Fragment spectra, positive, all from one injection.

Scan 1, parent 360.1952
84.078 | 15%
86.095 | 41%
88.037 | 11%
104.051 | 29%
106.062 | 7%
110.070 | 18% C5H8N3+
120.078 | 24%
129.098 | 14%
131.081 | 7% C5H11N2O2+
144.074 | 9%
157.137 | 8%
175.116 | 9%
183.115 | 8%
183.149 | 18% C10H19N2O+ (C6H11NO3S lost)
185.121 | 8%
199.143 | 32% C10H19N2O2+ (C6H11NO2S lost)
199.180 | 16% C11H23N2O+ (C5H7NO3S lost)
201.120 | 15%
215.120 | 27% C10H19N2OS+ (C6H11NO3 lost)
217.132 | 16% C13H17N2O+ (C3H13NO3S lost)
227.140 | 22% C14H17N3+•
227.171 | 9%
228.138 | 9% C15H18NO+ (CH12N2O3S lost)
228.181 | 9%
229.118 | 14% C10H17N2O4+ (C6H13NS lost)
229.154 | 100% C11H21N2O3+ (C5H9NOS lost)
230.153 | 20% C15H20NO+ (CH10N2O3S lost)
233.170 | 9%
243.114 | 17% C11H19N2O2S+ (C5H11NO2 lost)
245.133 | 8%
287.199 | 8%
312.192 | 8% C15H26N3O4+ (CH4S lost)
342.163 | 8%
357.740 | 10%
358.239 | 27%
360.195 | 80% C16H30N3O4S+ precursor
Annotation: Best ion formula, uncertain: C16H30N3O4S+. A better scan would help confirm this. (p = 0.67). Eluted at 3.1 min.
Structure candidates for C16H29N3O4S [M+H]+, most likely first: 0.24 Met-Pro-Ile, CCC(C)C(NC(=O)C1CCCN1C(=O)C(N)CCSC)C(=O)O; 0.05 Met-Pro-Leu, CSCCC(N)C(=O)N1CCCC1C(=O)NC(CC(C)C)C(=O)O; 0.71 something else

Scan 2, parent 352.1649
86.094 | 47%
87.097 | 7%
90.054 | 8% C3H8NO2+
110.070 | 8%
116.069 | 9% C5H10NO2+
120.078 | 100%
121.083 | 6%
126.051 | 10%
129.099 | 13%
132.100 | 19%
146.057 | 9%
157.134 | 14%
162.099 | 6%
173.092 | 6% C7H13N2O3+ (C13H9N lost)
175.084 | 5%
175.117 | 6%
183.154 | 6%
188.068 | 6%
189.074 | 6%
191.120 | 19%
192.123 | 6%
199.180 | 5%
201.120 | 8%
203.137 | 8%
205.096 | 15% C11H13N2O2+ (C9H9NO lost)
213.160 | 5%
219.111 | 50% C12H15N2O2+ (C8H7NO lost)
220.116 | 8%
223.156 | 5%
249.114 | 5%
252.141 | 6%
253.166 | 6%
306.168 | 5%
333.976 | 5%
350.206 | 16%
352.163 | 31% C20H22N3O3+ precursor
Annotation: [M+H]+ of C20H21N3O3; probably H-phe-trp-oh, NC(Cc1ccccc1)C(=O)NC(Cc1c[nH]c2ccccc12)C(=O)O or a near isomer. Class: Carboxylic acids and derivatives. A better scan would help confirm this. (p = 0.86). Eluted at 3.0 min.
Structure candidates for C20H21N3O3 [M+H]+, most likely first: 0.86 H-phe-trp-oh, NC(Cc1ccccc1)C(=O)NC(Cc1c[nH]c2ccccc12)C(=O)O; 0.14 something else

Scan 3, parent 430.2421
81.065 | 5%
84.078 | 6%
86.093 | 23%
110.068 | 6%
116.069 | 6%
120.079 | 32%
123.114 | 7%
126.050 | 7%
129.099 | 7%
132.101 | 8% C6H14NO2+
143.118 | 10%
159.065 | 11% C7H11O4+
159.093 | 6%
168.062 | 5%
176.090 | 7% C7H14NO4+
183.110 | 6%
185.163 | 6%
189.123 | 4%
191.118 | 4%
199.112 | 5%
201.123 | 10%
204.090 | 6%
216.122 | 89% C10H18NO4+
217.126 | 10%
229.154 | 9%
231.168 | 21%
242.128 | 5%
263.146 | 5%
284.189 | 5%
285.185 | 4% C19H25O2+ (C2H11NO6 lost)
314.208 | 16% C20H28NO2+ (CH8O6 lost)
395.206 | 6% C21H31O7+ (H2O + NH3 lost)
427.736 | 7%
428.179 | 6%
428.239 | 7%
430.243 | 100% C21H36NO8+ precursor
Annotation: Tentatively COC(=O)CCC(=O)OCCN1C(C)(C)CC(OC(=O)CCC(=O)OC)CC1(C)C (C21H35NO8, [M+H]+). Class: Carboxylic acids and derivatives. A better scan would help confirm this. (p = 0.60). Eluted at 3.1 min.
Structure candidates for C21H35NO8 [M+H]+, most likely first: 0.60 COC(=O)CCC(=O)OCCN1C(C)(C)CC(OC(=O)CCC(=O)OC)CC1(C)C; 0.40 something else

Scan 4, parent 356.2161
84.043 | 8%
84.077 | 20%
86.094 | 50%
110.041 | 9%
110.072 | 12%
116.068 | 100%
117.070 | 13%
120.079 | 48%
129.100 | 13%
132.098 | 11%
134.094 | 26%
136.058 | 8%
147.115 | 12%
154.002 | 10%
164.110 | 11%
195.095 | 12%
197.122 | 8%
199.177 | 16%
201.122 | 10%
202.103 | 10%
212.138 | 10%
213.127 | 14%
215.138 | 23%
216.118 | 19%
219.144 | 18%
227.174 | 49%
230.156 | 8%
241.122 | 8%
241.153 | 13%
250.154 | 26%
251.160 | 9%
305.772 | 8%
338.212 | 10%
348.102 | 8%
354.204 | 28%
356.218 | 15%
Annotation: Best ion formula, uncertain: C17H30N3O5+. A better scan would help confirm this. Eluted at 3.2 min.

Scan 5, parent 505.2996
86.094 | 6%
120.080 | 3%
136.075 | 16% C8H10NO+
229.154 | 100% C11H21N2O3+
230.157 | 13%
249.160 | 5% C14H21N2O2+
277.154 | 3%
392.211 | 2%
503.247 | 4%
505.301 | 15% C26H41N4O6+ precursor
Annotation: [M+H]+ of C26H40N4O6; a weak lead is CCC(C)C(NC(=O)C1CCCN1C(=O)C(NC(=O)C(N)Cc1ccc(O)cc1)C(C)CC)C(=O)O or something close to it. Class: Polypeptides. (p = 0.53). Eluted at 3.1 min.
Structure candidates for C26H40N4O6 [M+H]+, most likely first: 0.38 CCC(C)C(NC(=O)C1CCCN1C(=O)C(NC(=O)C(N)Cc1ccc(O)cc1)C(C)CC)C(=O)O; 0.03 CCC(C)C(NC(=O)C1CCCN1C(=O)C(CC(C)C)NC(=O)C(N)Cc1ccc(O)cc1)C(=O)O (in silico); 0.03 CCC(C)C(NC(=O)C(N)Cc1ccc(O)cc1)C(=O)N1CCCC1C(=O)NC(CC(C)C)C(=O)O (in silico); 0.56 something else

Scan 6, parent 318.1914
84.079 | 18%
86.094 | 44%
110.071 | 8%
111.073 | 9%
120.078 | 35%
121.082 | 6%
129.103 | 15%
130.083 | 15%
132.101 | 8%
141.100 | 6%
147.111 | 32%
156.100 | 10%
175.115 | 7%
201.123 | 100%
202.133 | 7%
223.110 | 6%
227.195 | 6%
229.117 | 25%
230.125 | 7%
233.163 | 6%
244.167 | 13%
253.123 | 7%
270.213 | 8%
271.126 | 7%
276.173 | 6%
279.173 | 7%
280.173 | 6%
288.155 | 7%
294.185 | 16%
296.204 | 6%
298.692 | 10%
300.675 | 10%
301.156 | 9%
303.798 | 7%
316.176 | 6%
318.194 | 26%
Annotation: Best ion formula, uncertain: C15H28NO6+. Another ion of the same compound would help confirm this. Much of the strong signal is not assigned to this ion. Eluted at 3.0 min.

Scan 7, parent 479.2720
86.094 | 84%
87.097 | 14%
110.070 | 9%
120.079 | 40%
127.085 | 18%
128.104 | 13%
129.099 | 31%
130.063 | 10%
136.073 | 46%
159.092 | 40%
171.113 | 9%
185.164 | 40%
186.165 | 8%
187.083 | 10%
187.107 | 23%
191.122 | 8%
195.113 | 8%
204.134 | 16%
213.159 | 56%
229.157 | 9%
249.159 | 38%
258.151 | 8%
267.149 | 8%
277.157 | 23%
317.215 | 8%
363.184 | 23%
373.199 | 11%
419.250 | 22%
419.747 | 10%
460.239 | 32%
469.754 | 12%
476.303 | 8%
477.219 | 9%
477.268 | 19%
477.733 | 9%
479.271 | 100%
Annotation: Losses from the precursor: C2H4O2 to 419.250. Eluted at 3.0 min.

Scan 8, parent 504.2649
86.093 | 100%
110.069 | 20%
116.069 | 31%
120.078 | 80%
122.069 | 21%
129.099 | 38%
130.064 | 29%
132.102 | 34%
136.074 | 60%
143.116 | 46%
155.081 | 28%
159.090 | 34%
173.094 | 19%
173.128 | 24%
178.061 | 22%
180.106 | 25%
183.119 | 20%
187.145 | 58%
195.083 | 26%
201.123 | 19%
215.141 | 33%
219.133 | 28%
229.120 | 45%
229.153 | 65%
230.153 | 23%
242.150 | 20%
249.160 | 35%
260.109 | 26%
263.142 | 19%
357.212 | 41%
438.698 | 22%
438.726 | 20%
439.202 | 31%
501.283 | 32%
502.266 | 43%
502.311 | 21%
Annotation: Fragments with one fitting formula: 159.090 C10H11N2+, 132.102 C6H14NO2+. Eluted at 3.2 min.

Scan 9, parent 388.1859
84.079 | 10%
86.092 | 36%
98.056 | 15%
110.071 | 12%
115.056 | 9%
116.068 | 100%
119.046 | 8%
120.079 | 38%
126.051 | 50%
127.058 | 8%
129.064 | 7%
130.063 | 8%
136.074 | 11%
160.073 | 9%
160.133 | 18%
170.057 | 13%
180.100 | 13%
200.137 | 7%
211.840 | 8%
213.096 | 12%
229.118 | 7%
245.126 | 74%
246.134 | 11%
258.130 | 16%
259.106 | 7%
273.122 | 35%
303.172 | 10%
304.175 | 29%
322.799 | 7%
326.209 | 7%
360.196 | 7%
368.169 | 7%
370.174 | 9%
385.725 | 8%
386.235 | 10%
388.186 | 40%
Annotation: Ion formula C20H26N3O5+; adduct and structure open. A better scan would help confirm this. Eluted at 3.3 min.

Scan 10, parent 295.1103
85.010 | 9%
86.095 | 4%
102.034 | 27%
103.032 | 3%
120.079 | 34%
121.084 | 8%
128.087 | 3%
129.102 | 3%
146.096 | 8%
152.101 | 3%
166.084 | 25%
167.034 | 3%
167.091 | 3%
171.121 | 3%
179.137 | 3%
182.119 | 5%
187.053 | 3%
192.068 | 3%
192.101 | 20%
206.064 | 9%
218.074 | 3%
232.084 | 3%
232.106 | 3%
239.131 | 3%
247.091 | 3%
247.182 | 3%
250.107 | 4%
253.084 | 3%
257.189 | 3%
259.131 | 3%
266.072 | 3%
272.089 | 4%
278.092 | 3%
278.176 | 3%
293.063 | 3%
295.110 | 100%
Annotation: Best ion formula, uncertain: C14H19N2O3S+. A better scan would help confirm this. Eluted at 3.0 min.

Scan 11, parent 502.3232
86.094 | 6%
120.078 | 3%
136.074 | 11% C6H8N4+•
143.117 | 2%
183.148 | 2%
229.154 | 100% C11H21N2O3+
230.157 | 8%
240.134 | 3%
249.160 | 5% C14H21N2O2+
258.144 | 4%
277.155 | 2%
343.235 | 2%
371.224 | 4%
392.217 | 2%
502.323 | 18% C23H44N5O7+ precursor
Annotation: Best ion formula, uncertain: C23H44N5O7+. A better scan would help confirm this. (p = 0.73). Eluted at 3.1 min.

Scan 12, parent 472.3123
86.093 | 100%
101.067 | 19%
120.080 | 30% C8H10N+
131.117 | 22% C6H15N2O+
136.075 | 17% C8H10NO+
143.116 | 18%
159.089 | 18%
169.131 | 18%
175.116 | 19%
187.108 | 16% C8H15N2O3+
197.130 | 15%
199.108 | 12% C9H15N2O3+
199.179 | 13% C11H23N2O+
201.123 | 26% C9H17N2O3+
213.158 | 15% C11H21N2O2+
214.156 | 15%
215.136 | 32%
228.134 | 14% C10H18N3O3+
229.118 | 43% C10H17N2O4+
229.155 | 23% C11H21N2O3+
231.112 | 17% C13H15N2O2+
231.167 | 16%
242.150 | 95% C11H20N3O3+
243.136 | 28%
245.186 | 14% C12H25N2O3+
247.117 | 15%
342.202 | 14% C16H28N3O5+ (C6H14N2O lost)
355.237 | 21% C20H29N5O+•
358.199 | 13% C19H26N4O3+•
370.212 | 16%
428.263 | 30% C20H36N4O6+•
429.263 | 16%
469.227 | 13%
470.242 | 15%
470.286 | 19%
472.312 | 72% C22H42N5O6+ precursor
Annotation: Best ion formula, uncertain: C22H42N5O6+. The call may need more than this one scan. (p = 0.60). Eluted at 3.0 min.

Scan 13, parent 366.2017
84.040 | 10%
86.094 | 93%
87.095 | 8%
110.070 | 21%
112.074 | 7%
116.071 | 11% C5H10NO2+
120.079 | 100%
121.082 | 8%
125.068 | 9%
130.066 | 8% C9H8N+
136.073 | 13%
140.070 | 41% C7H10NO2+
159.090 | 10% C10H11N2+
166.086 | 12% C9H12NO2+
167.087 | 7%
170.057 | 7%
173.127 | 66% C8H17N2O2+ (C10H11NO3 lost)
175.115 | 11%
201.121 | 44%
217.130 | 7%
219.140 | 11%
223.109 | 6%
225.160 | 17% C12H21N2O2+ (C6H7NO3 lost)
233.163 | 9% C14H21N2O+ (C4H7NO4 lost)
235.108 | 12% C12H15N2O3+ (C6H13NO2 lost)
244.168 | 12% C16H22NO+ (C2H6N2O4 lost)
253.151 | 29%
261.169 | 9% C13H25O5+ (C5H3N3 lost)
272.180 | 7%
279.165 | 6%
299.165 | 7%
335.853 | 8%
348.181 | 10%
363.965 | 15%
364.178 | 12%
366.203 | 43% C18H28N3O5+ precursor
Annotation: C18H28N3O5+; most likely C18H27N3O5 as [M+H]+. No structure assigned. Class: Polypeptides. (p = 0.92). Eluted at 3.0 min.
Structure candidates for C18H27N3O5 [M+H]+, most likely first: 0.08 Ser-Leu-Phe, CC(C)CC(NC(=O)C(N)CO)C(=O)NC(Cc1ccccc1)C(=O)O; 0.05 Ser-Ile-Phe, CCC(C)C(NC(=O)C(N)CO)C(=O)NC(Cc1ccccc1)C(=O)O; 0.87 something else

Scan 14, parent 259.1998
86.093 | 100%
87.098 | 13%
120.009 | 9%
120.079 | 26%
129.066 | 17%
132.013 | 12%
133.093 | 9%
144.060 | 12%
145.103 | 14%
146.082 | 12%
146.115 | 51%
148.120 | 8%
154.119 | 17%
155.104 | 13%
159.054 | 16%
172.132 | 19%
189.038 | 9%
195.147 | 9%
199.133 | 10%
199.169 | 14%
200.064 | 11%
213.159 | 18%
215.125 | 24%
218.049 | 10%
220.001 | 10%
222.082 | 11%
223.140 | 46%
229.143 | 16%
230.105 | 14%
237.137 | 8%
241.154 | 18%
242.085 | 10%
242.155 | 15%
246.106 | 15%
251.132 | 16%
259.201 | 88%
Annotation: Best ion formula, uncertain: C13H27N2O3+. A better scan would help confirm this. Much of the strong signal is not assigned to this ion. Eluted at 3.1 min.

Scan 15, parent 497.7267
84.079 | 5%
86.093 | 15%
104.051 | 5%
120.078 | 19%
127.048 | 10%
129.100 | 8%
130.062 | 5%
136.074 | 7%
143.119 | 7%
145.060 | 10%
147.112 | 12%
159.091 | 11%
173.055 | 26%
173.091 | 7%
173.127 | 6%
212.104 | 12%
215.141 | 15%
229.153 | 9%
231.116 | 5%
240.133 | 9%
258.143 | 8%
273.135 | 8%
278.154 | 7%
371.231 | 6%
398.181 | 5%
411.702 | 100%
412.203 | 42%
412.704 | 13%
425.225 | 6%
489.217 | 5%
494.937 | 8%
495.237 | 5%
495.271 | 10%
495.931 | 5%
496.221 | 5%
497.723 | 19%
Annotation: Fragments with one fitting formula: 173.091 C7H13N2O3+, 173.055 C6H9N2O4+, 159.091 C10H11N2+, 145.060 C5H9N2O3+. Eluted at 3.1 min.

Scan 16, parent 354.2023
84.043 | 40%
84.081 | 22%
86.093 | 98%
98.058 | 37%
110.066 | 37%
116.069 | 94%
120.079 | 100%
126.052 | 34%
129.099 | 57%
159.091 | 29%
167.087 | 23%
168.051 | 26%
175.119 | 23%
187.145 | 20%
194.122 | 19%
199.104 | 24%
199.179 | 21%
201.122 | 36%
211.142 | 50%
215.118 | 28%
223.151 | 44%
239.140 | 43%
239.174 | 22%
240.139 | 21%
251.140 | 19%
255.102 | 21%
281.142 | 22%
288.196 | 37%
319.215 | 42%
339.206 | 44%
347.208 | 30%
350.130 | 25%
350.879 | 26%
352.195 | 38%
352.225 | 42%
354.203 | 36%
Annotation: Best ion formula, uncertain: C17H28N3O5+. Eluted at 2.9 min.

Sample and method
Source: Mus musculus
MS platform: maXis
Sample: genotype: Iga knockout; time: 11 months; antibiotics: none; extract: ethanol-water (9:1); strain: C57Bl/6; material: feces; treatment: high-fat diet; method: reverse phase C18, ESI positive, maXis Impact HD; health: NASH, HCC, no IgA
Project: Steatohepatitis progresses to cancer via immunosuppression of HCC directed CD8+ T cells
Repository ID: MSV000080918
